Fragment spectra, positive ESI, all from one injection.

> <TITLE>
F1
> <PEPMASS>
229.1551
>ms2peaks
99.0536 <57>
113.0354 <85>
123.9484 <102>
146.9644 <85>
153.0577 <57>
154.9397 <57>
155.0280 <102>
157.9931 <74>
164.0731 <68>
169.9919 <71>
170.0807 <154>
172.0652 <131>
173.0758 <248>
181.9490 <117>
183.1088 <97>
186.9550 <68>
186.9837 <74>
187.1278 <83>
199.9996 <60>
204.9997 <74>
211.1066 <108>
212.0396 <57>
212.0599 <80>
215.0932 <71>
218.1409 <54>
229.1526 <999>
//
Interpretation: Mass differences fit C3H9N to 170.0807. Small ions: 170.0807 C8H12NO3+. Retention 1.1 min.

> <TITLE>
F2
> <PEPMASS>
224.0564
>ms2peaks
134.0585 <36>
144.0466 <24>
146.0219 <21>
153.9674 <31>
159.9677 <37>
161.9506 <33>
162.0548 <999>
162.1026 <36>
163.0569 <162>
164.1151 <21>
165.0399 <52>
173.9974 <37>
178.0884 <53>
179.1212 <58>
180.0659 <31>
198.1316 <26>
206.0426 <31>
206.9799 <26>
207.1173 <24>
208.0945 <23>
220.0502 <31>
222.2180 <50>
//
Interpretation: Likely formula C10H9NO5 ([M+H]+, ion C10H10NO5+). This scan alone may not settle the call. Retention 0.6 min.
Possible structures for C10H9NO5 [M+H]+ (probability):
2,3-dihydro-3,5-dihydroxy-2-oxo-3-indoleacetic acid, O=C(O)CC1(O)C(=O)Nc2ccc(O)cc21 (32%)
CC1(OC(=O)O)CC2=CC(=O)C(=O)C=C2N1 (4%)
4,6-dihydroxy-2-oxo-1,3-dihydroquinoline-4-carboxylic acid, O=C1CC(O)(C(=O)O)c2cc(O)ccc2N1 (3%)
something else (61%)
Peak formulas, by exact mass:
162.0548 C9H8NO2+ loss of CH2O3

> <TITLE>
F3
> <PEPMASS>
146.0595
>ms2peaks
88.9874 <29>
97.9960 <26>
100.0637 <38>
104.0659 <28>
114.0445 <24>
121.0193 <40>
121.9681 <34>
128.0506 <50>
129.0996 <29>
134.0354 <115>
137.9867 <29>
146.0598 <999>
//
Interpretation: Best ion formula, uncertain: C9H8NO+. This scan alone may not settle the call. Retention 1.0 min.

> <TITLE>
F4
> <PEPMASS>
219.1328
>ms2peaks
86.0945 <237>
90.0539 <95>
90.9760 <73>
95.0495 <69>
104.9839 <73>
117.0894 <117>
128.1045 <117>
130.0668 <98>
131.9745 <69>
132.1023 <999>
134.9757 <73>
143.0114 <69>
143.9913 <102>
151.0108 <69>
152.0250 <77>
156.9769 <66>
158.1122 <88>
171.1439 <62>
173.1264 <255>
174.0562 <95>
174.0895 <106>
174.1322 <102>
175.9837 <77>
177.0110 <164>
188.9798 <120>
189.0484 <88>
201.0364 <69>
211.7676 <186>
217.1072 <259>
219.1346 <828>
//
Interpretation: Mass differences fit CH2O2 to 173.1264. Retention 0.8 min.

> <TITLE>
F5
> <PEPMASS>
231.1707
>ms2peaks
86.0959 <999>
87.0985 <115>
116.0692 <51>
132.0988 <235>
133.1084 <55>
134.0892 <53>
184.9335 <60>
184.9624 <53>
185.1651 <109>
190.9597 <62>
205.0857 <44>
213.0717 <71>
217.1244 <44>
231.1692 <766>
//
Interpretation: Likely formula C11H22N2O3 ([M+H]+, ion C11H23N2O3+). Class: Carboxylic acids and derivatives. This scan alone may not settle the call. Retention 1.8 min.
Possible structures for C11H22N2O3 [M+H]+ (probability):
CCCCNCC(=O)NC(C(=O)O)C(C)C (30%)
H-Ile-Val-OH, CCC(C)C(N)C(=O)NC(C(=O)O)C(C)C (3%)
Valylleucine, CC(C)CC(NC(=O)C(N)C(C)C)C(=O)O (3%)
something else (64%)
Peak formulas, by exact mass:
231.1692 C11H23N2O3+ (precursor)
185.1651 C10H21N2O+ loss of CH2O2
86.0959 C5H12N+

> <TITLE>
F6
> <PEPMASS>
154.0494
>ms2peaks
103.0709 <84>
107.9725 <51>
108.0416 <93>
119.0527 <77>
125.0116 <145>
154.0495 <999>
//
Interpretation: Best ion formula, uncertain: C7H8NO3+. This scan alone may not settle the call. Retention 0.8 min.

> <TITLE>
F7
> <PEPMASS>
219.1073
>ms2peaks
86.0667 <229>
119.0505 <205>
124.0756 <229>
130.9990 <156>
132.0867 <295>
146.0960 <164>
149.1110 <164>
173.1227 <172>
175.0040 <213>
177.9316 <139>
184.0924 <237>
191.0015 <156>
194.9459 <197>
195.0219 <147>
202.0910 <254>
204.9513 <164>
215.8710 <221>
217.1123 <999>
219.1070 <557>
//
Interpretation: Small ions: 146.0960 C10H12N+. Retention 1.0 min.

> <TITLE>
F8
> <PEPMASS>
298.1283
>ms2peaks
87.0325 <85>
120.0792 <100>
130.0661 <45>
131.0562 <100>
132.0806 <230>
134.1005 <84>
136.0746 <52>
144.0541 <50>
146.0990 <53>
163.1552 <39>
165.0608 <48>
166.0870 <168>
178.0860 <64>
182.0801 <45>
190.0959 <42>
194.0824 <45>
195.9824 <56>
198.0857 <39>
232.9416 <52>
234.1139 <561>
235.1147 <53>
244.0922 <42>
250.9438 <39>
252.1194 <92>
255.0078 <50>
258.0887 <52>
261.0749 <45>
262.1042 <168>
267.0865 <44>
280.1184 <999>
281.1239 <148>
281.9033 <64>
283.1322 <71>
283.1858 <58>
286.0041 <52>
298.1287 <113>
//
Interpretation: Ion formula C14H20NO6+; adduct and structure open. This scan alone may not settle the call. Retention 0.7 min.

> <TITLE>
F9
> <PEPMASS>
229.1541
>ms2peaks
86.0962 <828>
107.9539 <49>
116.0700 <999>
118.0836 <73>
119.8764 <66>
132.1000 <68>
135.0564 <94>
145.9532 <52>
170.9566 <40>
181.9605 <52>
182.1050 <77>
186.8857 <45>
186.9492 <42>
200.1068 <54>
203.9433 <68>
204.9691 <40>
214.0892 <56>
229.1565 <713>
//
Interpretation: Formula candidates: C11H21N2O3+ 0.12. Small ions: 116.0700 C5H10NO2+, 86.0962 C5H12N+. Possible markers: 86.0962 (leucine or isoleucine immonium). Retention 1.8 min.

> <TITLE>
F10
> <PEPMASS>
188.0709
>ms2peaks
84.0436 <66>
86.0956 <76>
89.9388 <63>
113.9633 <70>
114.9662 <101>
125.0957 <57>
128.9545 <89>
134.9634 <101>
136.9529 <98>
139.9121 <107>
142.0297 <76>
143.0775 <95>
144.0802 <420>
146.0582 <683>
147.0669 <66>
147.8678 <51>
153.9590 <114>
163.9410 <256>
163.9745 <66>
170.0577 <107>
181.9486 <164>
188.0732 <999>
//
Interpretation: Mass differences fit CO2 to 144.0802, C2H6O to 142.0297. Small ions: 144.0802 C10H10N+, 125.0957 C8H13O+. Retention 1.5 min.

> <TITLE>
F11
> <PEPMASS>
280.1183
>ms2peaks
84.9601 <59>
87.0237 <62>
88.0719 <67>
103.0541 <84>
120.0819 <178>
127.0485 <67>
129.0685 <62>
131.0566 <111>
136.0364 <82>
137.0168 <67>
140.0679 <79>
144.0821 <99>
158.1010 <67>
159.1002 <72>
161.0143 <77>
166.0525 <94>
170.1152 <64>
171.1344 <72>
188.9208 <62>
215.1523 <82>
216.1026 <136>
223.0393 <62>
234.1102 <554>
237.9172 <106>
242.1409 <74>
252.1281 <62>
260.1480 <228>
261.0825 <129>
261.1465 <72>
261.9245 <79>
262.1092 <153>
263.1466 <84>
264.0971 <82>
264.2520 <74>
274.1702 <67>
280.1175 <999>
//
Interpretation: Ion formula C14H18NO5+; adduct and structure open. This scan alone may not settle the call. Retention 0.8 min.

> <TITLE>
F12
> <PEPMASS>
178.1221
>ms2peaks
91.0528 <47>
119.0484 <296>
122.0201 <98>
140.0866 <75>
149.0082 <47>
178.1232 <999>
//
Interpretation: Best ion formula, uncertain: C11H16NO+. Retention 1.8 min.
Peak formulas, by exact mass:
178.1232 C11H16NO+ (precursor)
119.0484 C8H7O+ loss of C3H9N

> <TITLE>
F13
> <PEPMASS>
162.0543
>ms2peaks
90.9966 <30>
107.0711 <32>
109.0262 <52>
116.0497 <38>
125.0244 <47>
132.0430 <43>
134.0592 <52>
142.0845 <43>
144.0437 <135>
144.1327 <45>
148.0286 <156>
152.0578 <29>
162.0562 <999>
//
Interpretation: Mass differences fit H2O to 144.0437, CO to 134.0592, CH2O to 132.0430, CH2O2 to 116.0497. Small ions: 116.0497 C8H6N+. Retention 0.6 min.

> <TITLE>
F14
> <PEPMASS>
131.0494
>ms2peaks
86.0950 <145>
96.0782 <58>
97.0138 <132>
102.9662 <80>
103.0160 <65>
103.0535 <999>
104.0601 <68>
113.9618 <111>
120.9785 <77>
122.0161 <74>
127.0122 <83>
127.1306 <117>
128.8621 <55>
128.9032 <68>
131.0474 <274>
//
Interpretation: Mass differences fit CO to 103.0535. Small ions: 103.0535 C8H7+. Retention 0.7 min.

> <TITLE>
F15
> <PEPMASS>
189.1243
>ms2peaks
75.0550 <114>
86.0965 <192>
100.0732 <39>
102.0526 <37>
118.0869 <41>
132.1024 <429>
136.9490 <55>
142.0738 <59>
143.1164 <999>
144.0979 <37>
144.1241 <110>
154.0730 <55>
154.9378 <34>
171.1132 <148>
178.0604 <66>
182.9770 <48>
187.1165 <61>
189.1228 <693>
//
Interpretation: Mass differences fit H2O to 171.1132. Small ions: 86.0965 C5H12N+, 75.0550 C2H7N2O+. Possible markers: 86.0965 (leucine or isoleucine immonium). Retention 0.9 min.

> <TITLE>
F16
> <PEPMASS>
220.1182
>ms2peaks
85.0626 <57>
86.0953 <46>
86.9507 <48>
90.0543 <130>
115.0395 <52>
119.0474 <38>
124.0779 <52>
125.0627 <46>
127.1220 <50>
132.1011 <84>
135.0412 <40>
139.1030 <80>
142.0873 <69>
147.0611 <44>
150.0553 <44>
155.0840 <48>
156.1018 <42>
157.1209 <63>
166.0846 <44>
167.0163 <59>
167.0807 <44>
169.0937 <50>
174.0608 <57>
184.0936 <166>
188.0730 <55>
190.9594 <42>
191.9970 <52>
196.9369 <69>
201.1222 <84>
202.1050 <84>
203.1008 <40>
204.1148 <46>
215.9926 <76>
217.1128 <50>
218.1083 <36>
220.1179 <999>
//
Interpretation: Best ion formula, uncertain: C9H18NO5+. Retention 0.9 min.

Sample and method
Organism: Homo sapiens
MS platform: maXis impact HD
Run details: extract: 90% ethanol-water; material: stool (fecal swab); method: reverse-phase C18 LC-MS, maXis Impact HD qTOF
Dataset: American Gut Phase 1 - Metabolomics
